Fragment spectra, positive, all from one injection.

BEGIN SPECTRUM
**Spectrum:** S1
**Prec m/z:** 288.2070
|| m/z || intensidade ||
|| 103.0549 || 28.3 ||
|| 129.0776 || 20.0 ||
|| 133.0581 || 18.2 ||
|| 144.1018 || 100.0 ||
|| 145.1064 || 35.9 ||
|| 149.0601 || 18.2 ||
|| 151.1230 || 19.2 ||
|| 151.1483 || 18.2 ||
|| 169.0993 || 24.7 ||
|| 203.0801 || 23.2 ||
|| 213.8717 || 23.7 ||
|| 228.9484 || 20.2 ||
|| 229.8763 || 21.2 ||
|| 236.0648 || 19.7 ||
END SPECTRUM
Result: Tentative composition C15H28NO4+. The selected precursor is its M+2 isotope peak. tR 5.0 min. Energy setting: 15.

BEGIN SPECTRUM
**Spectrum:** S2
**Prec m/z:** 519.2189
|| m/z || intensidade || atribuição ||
|| 159.0851 || 12.5 ||  ||
|| 185.0465 || 18.1 ||  ||
|| 199.0184 || 13.6 ||  ||
|| 278.9343 || 14.1 ||  ||
|| 303.2767 || 11.4 ||  ||
|| 311.1249 || 13.3 || C17H20NaO4+ ||
|| 342.1710 || 15.2 ||  ||
|| 343.1592 || 19.9 || C13H27O10+ ||
|| 343.1853 || 76.5 || C19H28NaO4+ ||
|| 343.1926 || 58.8 || C21H27O4+ ||
|| 343.3092 || 12.2 ||  ||
|| 344.1877 || 26.9 ||  ||
|| 344.1982 || 14.8 ||  ||
|| 519.2195 || 100.0 || precursor ||
END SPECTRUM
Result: Ion C25H36NaO10+, likely [M+Na]+ of C25H36O10; structure open. A better scan would help confirm this. Estimated probability 0.87. tR 4.3 min. Energy setting: 15.

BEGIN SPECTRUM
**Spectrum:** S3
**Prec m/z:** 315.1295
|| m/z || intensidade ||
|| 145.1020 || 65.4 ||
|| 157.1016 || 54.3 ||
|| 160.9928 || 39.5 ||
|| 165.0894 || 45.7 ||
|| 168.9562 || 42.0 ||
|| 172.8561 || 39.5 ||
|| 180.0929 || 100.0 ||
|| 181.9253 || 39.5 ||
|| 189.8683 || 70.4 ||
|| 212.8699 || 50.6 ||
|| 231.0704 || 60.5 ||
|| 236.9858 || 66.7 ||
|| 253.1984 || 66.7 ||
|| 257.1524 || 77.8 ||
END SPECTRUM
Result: Small ions: 157.1016 C12H13+, 145.1020 C11H13+. Formula: undetermined. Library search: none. tR 4.4 min. Energy setting: 15.

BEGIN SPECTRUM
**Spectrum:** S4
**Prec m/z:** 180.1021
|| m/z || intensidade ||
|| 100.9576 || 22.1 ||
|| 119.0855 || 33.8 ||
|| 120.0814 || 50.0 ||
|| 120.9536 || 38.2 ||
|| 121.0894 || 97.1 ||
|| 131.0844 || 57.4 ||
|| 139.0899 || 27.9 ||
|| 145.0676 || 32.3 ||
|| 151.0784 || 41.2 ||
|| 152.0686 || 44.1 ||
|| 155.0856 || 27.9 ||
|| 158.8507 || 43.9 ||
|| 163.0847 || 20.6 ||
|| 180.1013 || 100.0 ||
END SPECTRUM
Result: Tentative composition C10H14NO2+. tR 5.0 min. Energy setting: 15.

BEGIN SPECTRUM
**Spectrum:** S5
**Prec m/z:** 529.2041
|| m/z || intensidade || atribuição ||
|| 243.9867 || 14.3 ||  ||
|| 244.9880 || 16.3 ||  ||
|| 335.0370 || 15.7 || C13H12NaO9+ ||
|| 352.0479 || 13.7 ||  ||
|| 353.0500 || 17.3 ||  ||
|| 353.1745 || 51.9 ||  ||
|| 354.0533 || 100.0 ||  ||
|| 354.0659 || 15.8 ||  ||
|| 354.1765 || 11.8 ||  ||
|| 355.0592 || 21.1 ||  ||
|| 356.0550 || 14.8 ||  ||
|| 412.0598 || 12.0 ||  ||
|| 425.0641 || 13.1 ||  ||
|| 427.0725 || 9.7 ||  ||
END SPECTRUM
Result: Tentative composition C26H34NaO10+. A better scan would help confirm this. Estimated probability 0.78. tR 5.4 min. Energy setting: 15.

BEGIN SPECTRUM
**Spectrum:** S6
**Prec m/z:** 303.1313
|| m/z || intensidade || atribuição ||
|| 108.0814 || 9.1 || C7H10N+ ||
|| 115.0551 || 82.9 || C9H7+ ||
|| 117.0681 || 38.9 ||  ||
|| 117.0712 || 100.0 || C9H9+ ||
|| 118.0738 || 12.9 ||  ||
|| 145.0655 || 29.7 || C10H9O+ ||
|| 145.0706 || 9.2 ||  ||
|| 154.0651 || 13.8 || C11H8N+ ||
|| 190.0858 || 9.3 || C11H12NO2+ ||
|| 209.8716 || 21.3 ||  ||
|| 242.1531 || 9.7 ||  ||
|| 257.1309 || 18.0 ||  ||
|| 258.1146 || 30.6 ||  ||
|| 258.1271 || 10.8 ||  ||
END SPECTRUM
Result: Tentative composition C14H20N2NaO4+. Another ion of the same compound would help confirm this. Estimated probability 0.80. tR 4.6 min. Energy setting: 15.

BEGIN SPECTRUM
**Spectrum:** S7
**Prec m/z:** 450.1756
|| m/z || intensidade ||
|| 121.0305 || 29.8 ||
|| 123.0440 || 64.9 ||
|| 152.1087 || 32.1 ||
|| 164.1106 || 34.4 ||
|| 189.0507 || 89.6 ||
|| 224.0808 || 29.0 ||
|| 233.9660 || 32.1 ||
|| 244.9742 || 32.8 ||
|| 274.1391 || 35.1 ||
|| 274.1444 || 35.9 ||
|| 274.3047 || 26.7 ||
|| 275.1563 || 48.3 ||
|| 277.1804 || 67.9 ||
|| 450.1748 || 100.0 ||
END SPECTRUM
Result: Tentative composition C22H28NO9+. A better scan would help confirm this. Much of the strong signal is not assigned to this ion. tR 5.1 min. Energy setting: 15.

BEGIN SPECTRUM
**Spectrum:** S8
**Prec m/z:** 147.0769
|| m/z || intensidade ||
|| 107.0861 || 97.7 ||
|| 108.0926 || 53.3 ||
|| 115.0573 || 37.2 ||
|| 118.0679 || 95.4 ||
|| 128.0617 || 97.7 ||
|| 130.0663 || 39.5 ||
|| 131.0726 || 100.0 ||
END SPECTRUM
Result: Tentative composition C5H11N2O3+. May be an in-source fragment. Much of the strong signal is not assigned to this ion. tR 4.4 min. Energy setting: 15.

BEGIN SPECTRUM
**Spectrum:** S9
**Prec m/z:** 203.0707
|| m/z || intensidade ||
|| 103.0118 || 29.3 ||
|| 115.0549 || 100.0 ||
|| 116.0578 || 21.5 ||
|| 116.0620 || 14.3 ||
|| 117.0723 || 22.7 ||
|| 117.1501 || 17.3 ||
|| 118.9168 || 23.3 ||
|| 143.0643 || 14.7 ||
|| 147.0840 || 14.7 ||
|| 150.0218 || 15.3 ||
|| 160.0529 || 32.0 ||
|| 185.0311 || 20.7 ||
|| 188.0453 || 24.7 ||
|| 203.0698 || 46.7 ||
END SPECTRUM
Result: Tentative composition C12H11O3+. tR 4.5 min. Energy setting: 15.

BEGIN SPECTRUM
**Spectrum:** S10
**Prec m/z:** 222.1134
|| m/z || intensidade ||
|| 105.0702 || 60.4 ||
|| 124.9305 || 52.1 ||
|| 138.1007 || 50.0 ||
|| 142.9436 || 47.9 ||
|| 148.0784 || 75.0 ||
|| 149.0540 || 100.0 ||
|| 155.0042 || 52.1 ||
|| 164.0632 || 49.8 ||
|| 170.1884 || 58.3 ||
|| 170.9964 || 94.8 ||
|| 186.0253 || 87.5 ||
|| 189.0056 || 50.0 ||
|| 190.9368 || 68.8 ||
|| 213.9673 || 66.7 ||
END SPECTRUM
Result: The ion is C12H16NO3+. A better scan would help confirm this. Much of the strong signal is not assigned to this ion. The spectrum may be mixed. tR 4.8 min. Energy setting: 15.

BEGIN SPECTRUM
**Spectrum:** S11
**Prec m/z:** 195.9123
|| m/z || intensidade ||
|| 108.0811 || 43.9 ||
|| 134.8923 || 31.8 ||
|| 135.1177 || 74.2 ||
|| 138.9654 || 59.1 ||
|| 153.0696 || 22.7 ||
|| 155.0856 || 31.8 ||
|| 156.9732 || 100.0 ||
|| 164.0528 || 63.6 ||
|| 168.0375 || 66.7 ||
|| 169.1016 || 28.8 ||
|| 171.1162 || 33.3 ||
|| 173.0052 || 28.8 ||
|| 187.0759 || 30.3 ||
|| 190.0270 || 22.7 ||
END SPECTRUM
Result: Formula: undetermined. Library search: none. tR 5.2 min. Energy setting: 15.

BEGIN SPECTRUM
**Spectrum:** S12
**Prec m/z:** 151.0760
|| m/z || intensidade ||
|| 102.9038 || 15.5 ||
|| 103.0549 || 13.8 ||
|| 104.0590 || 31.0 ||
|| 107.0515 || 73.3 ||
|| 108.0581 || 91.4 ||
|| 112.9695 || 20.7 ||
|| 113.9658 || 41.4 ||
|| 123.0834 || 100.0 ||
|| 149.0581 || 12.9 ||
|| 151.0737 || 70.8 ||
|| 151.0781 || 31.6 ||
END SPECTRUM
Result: The ion is C9H11O2+. A better scan would help confirm this. tR 5.4 min. Energy setting: 15.

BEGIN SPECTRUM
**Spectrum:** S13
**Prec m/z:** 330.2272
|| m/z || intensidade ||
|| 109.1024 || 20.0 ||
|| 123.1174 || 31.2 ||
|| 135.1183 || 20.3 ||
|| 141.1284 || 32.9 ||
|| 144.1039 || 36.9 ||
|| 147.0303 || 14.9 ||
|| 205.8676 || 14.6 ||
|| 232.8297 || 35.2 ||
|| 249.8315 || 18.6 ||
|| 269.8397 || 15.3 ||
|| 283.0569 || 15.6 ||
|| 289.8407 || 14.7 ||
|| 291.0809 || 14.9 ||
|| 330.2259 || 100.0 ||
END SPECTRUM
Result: Tentative composition C17H32NO5+. A better scan would help confirm this. Much of the strong signal is not assigned to this ion. tR 5.2 min. Energy setting: 15.

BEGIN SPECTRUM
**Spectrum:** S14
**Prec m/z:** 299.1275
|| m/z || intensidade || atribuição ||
|| 105.0711 || 33.1 || C8H9+ ||
|| 107.0494 || 58.7 || C7H7O+ ||
|| 127.0534 || 13.2 || C10H7+ ||
|| 133.0651 || 100.0 || C9H9O+ ||
|| 134.0712 || 13.0 ||  ||
|| 145.0661 || 46.5 || C10H9O+ ||
|| 155.0861 || 19.3 || C12H11+ ||
|| 156.0262 || 13.0 ||  ||
|| 182.0404 || 14.6 ||  ||
|| 200.0920 || 12.7 ||  ||
|| 202.0776 || 13.8 ||  ||
|| 245.0963 || 35.3 || C18H13O+ loss of 3 H2O ||
|| 263.1070 || 25.2 || C18H15O2+ loss of 2 H2O ||
|| 264.1078 || 35.3 ||  ||
END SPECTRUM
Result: [M+H]+ of C18H18O4, probably Enterolactone, O=C1OCC(Cc2cccc(O)c2)C1Cc1cccc(O)c1. Estimated probability 0.78. tR 5.3 min. Energy setting: 15.
Chance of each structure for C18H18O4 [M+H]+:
78% Enterolactone, O=C1OCC(Cc2cccc(O)c2)C1Cc1cccc(O)c1
5% 4,5-bis[(3-hydroxyphenyl)methyl]oxolan-3-one, O=C1COC(Cc2cccc(O)c2)C1Cc1cccc(O)c1
17% other

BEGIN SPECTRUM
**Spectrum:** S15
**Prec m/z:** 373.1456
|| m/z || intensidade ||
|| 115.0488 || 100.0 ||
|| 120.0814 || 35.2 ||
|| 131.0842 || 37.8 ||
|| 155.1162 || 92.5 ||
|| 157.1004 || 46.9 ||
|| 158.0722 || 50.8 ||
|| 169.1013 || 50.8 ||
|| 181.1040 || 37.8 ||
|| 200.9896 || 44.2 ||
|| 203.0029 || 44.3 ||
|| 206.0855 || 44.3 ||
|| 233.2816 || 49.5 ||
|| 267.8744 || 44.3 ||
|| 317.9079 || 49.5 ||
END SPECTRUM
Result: Small ions: 169.1013 C13H13+, 120.0814 C8H10N+. Commonly read as 120.0814 (phenylalanine immonium), though other structures fit. Formula: undetermined. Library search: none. tR 4.8 min. Energy setting: 15.

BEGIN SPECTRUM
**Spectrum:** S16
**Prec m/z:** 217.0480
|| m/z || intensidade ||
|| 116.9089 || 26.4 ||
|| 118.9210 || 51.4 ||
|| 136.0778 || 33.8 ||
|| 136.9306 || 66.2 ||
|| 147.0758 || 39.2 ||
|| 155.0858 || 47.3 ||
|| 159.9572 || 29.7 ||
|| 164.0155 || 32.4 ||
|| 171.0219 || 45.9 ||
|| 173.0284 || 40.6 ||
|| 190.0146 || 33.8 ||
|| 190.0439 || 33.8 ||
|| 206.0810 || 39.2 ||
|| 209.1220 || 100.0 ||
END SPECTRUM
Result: Formula: undetermined. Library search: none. tR 5.2 min. Energy setting: 15.

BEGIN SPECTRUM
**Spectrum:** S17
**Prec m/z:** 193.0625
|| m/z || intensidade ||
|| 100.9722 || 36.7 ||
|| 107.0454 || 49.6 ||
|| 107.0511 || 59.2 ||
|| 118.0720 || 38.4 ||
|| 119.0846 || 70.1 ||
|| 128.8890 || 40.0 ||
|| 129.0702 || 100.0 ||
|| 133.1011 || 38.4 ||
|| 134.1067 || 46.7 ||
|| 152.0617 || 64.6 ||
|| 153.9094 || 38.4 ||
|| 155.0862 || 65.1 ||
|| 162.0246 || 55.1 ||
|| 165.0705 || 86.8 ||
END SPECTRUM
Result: Reads as multiply charged ion. Another ion of the same compound would help confirm this. Estimated probability 0.90. tR 4.5 min. Energy setting: 15.

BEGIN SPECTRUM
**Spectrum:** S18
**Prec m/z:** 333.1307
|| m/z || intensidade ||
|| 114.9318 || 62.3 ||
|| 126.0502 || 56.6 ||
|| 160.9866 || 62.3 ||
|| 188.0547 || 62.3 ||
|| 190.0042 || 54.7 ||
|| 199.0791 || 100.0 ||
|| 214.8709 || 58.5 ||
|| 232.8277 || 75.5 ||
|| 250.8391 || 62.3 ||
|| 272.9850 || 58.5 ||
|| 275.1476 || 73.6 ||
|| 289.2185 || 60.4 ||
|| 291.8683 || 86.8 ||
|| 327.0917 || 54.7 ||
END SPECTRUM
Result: The ion is C16H22NaO6+. Another ion of the same compound would help confirm this. Much of the strong signal is not assigned to this ion. tR 4.9 min. Energy setting: 15.

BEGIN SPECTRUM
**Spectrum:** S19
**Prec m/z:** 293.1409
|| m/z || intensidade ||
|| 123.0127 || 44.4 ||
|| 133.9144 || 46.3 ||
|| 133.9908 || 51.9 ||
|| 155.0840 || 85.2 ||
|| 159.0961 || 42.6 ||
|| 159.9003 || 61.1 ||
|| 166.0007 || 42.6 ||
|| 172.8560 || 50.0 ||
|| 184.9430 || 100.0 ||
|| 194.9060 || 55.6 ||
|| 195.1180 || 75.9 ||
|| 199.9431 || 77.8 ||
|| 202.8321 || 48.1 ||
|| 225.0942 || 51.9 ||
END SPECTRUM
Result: Tentative composition C16H21O5+. A better scan would help confirm this. Much of the strong signal is not assigned to this ion. tR 4.6 min. Energy setting: 15.

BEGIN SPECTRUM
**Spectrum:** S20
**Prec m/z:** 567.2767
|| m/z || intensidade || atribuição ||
|| 243.9822 || 6.8 ||  ||
|| 354.0572 || 5.9 ||  ||
|| 391.2461 || 100.0 || C21H36NaO5+ ||
|| 392.2481 || 32.3 ||  ||
|| 567.2770 || 18.4 || precursor ||
END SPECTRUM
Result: Ion C27H44NaO11+, likely [M+Na]+ of C27H44O11; structure open. A better scan would help confirm this. Estimated probability 0.84. tR 5.4 min. Energy setting: 15.

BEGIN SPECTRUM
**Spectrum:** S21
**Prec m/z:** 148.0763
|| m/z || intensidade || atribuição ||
|| 104.0468 || 15.6 ||  ||
|| 104.0579 || 13.9 ||  ||
|| 105.0591 || 13.9 ||  ||
|| 118.0509 || 26.0 ||  ||
|| 119.0678 || 14.7 ||  ||
|| 130.0640 || 36.4 || C9H8N+ loss of H2O ||
|| 131.0692 || 15.6 ||  ||
|| 133.0534 || 100.0 ||  ||
|| 133.0583 || 12.7 ||  ||
|| 146.0623 || 13.7 ||  ||
END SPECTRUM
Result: Tentative composition C9H10NO+. Estimated probability 0.74. tR 4.8 min. Energy setting: 15.
Chance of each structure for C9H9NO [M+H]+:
12% 7-methyl-6,7-dihydrocyclopenta[c]pyridin-5-one, CC1CC(=O)c2ccncc21
88% other

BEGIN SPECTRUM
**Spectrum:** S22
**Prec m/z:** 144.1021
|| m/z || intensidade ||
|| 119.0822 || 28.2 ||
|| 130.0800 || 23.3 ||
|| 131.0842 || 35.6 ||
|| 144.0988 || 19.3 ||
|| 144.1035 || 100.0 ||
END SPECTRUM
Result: Tentative composition C7H14NO2+. tR 5.1 min. Energy setting: 15.

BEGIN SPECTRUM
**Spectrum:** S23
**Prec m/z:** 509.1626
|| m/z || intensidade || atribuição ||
|| 160.0873 || 7.5 ||  ||
|| 180.1017 || 6.2 ||  ||
|| 190.1226 || 8.0 ||  ||
|| 219.0639 || 7.6 ||  ||
|| 221.0742 || 6.1 ||  ||
|| 239.0627 || 10.1 ||  ||
|| 263.0709 || 10.0 || C17H11O3+ ||
|| 274.1549 || 7.6 ||  ||
|| 281.8743 || 6.1 ||  ||
|| 333.1317 || 100.0 || C16H22NaO6+ ||
|| 334.1317 || 13.0 ||  ||
|| 335.1349 || 8.4 ||  ||
|| 359.8533 || 8.2 ||  ||
|| 429.0515 || 9.0 ||  ||
END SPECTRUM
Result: Tentative composition C22H30NaO12+. Estimated probability 0.59. tR 4.4 min. Energy setting: 15.

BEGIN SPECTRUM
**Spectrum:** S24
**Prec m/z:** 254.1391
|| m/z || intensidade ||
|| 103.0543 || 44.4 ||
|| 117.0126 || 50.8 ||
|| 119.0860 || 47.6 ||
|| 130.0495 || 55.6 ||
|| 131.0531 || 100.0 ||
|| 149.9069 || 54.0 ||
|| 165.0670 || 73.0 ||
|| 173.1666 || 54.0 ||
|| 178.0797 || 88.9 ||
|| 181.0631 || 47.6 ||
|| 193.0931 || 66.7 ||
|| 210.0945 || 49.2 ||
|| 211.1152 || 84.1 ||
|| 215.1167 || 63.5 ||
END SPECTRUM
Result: Tentative composition C13H20NO4+. Another ion of the same compound would help confirm this. Much of the strong signal is not assigned to this ion. tR 4.4 min. Energy setting: 15.

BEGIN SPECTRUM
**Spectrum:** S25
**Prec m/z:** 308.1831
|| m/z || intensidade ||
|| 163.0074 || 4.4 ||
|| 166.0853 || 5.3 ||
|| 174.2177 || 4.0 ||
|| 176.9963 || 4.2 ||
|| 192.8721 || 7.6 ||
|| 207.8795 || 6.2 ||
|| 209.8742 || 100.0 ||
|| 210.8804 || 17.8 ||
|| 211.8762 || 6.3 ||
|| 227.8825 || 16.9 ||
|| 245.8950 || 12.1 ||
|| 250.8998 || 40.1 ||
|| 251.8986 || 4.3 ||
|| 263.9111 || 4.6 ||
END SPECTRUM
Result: The ion is C15H27NNaO4+. Another ion of the same compound would help confirm this. Much of the strong signal is not assigned to this ion. tR 5.0 min. Energy setting: 15.

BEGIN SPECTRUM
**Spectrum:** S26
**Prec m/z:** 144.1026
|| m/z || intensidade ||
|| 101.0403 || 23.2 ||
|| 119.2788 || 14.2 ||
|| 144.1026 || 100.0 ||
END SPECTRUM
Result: Tentative composition C7H14NO2+. A better scan would help confirm this. tR 4.7 min. Energy setting: 15.

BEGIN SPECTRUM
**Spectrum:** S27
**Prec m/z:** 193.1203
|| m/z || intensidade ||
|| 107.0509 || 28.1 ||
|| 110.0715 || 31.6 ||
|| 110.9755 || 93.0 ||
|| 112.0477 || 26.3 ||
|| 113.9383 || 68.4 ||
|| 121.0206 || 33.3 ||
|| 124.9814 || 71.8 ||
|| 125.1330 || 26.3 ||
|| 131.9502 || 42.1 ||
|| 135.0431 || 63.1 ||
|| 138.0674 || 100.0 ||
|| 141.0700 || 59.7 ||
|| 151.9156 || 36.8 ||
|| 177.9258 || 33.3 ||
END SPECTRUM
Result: Tentative composition C12H17O2+. A better scan would help confirm this. Much of the strong signal is not assigned to this ion. tR 4.8 min. Energy setting: 15.

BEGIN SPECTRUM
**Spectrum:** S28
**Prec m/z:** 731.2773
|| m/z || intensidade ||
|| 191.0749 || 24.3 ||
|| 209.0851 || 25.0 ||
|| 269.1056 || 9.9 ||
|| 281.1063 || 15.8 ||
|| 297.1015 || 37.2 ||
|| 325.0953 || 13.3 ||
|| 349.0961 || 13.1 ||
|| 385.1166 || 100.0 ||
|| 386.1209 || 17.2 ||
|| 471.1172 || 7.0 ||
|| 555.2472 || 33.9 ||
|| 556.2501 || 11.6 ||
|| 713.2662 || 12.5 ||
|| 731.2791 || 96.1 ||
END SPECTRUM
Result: Mass differences fit H2O to 713.2662, C6H8O6 to 555.2472. Formula: undetermined. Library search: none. tR 4.3 min. Energy setting: 15.

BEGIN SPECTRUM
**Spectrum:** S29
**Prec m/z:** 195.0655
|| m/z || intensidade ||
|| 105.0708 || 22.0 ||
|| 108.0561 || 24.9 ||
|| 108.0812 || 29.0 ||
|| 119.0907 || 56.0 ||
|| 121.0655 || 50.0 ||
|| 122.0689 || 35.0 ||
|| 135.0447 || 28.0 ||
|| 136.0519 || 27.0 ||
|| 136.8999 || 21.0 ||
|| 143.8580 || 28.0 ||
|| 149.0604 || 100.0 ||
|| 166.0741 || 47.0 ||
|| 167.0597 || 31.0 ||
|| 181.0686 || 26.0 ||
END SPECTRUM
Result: Tentative composition C10H11O4+. Much of the strong signal is not assigned to this ion. tR 5.1 min. Energy setting: 15.

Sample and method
Instrument: Waters SYNAPT G2-S
